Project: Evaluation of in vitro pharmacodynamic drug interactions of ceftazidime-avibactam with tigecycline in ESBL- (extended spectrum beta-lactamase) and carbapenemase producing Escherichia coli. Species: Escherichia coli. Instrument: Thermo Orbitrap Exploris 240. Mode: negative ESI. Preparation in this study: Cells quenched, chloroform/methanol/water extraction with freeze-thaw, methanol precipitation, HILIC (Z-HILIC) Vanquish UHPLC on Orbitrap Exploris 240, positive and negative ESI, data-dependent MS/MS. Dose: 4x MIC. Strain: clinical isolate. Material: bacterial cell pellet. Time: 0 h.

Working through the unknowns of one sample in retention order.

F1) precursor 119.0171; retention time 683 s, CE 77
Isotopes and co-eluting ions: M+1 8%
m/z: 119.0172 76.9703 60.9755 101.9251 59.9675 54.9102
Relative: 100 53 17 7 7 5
Ion formula probably C4H7O2S-. Likely class: Sulfonyls.
Peak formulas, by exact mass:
60.9755 CHOS- (loss of C3H6O)
76.9703 CHO2S- (loss of C3H6)
119.0172 precursor

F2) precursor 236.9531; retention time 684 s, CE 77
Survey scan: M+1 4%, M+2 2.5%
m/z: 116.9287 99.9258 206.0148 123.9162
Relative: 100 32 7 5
Likely inorganic or metal-containing ion.

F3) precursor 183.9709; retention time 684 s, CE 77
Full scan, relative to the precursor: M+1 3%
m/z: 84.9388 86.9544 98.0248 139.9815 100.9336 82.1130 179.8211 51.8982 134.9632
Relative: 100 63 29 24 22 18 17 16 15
Likely inorganic or metal-containing ion.

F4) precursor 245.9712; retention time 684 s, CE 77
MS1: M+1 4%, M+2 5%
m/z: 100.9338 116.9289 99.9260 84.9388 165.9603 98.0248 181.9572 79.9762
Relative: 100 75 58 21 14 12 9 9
Likely inorganic or metal-containing ion.

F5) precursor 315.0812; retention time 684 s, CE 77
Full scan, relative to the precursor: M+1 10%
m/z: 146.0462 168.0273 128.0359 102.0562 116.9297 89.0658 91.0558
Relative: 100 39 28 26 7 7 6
Unknown.

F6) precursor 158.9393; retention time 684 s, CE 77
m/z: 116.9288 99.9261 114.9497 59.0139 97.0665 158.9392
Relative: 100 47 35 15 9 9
Likely inorganic or metal-containing ion.

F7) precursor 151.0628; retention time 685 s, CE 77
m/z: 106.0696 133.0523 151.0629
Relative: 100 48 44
Ion formula probably C6H7N4O-. A better scan would help confirm this. Some main peaks are unassigned, so the spectrum may be mixed.

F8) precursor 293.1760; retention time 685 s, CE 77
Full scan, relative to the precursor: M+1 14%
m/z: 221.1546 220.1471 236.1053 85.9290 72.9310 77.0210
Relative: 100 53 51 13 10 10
Ranked ion formulas (unconfirmed): C17H25O4- (score 0.90, explains 71%).

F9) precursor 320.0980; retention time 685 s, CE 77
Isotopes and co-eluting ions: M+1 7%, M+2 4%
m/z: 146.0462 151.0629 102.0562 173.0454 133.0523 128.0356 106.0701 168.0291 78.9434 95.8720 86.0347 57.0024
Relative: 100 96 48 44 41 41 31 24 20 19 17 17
Probably not a sample metabolite as such: magnesium adduct ion, MgC12H16N4O5-.

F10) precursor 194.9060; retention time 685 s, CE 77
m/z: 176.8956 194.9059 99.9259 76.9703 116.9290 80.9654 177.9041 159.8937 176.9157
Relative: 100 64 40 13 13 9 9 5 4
Likely inorganic or metal-containing ion.

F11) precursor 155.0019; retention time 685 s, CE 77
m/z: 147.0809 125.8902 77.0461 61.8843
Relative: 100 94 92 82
Ion formula probably C3H7O5S-. A better scan would help confirm this. Some main peaks are unassigned, so the spectrum may be mixed.

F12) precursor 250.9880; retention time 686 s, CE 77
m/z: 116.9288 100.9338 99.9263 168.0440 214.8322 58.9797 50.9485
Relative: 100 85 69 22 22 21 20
Likely inorganic or metal-containing ion.

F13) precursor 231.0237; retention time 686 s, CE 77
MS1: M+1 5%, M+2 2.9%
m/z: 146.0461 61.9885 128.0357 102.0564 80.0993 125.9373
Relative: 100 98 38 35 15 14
Unassigned.

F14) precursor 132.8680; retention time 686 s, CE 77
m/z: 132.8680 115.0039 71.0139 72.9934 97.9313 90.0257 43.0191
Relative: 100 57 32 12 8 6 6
Unassigned. The spectrum may be mixed.

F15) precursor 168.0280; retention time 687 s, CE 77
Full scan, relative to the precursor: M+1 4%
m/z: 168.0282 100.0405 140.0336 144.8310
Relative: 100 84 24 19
Probably not a sample metabolite as such: salt cluster ion, C5H7NO4Na-. A better scan would help confirm this.

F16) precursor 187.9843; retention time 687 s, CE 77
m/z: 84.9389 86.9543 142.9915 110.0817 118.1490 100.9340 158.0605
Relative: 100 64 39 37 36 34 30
Likely inorganic or metal-containing ion.
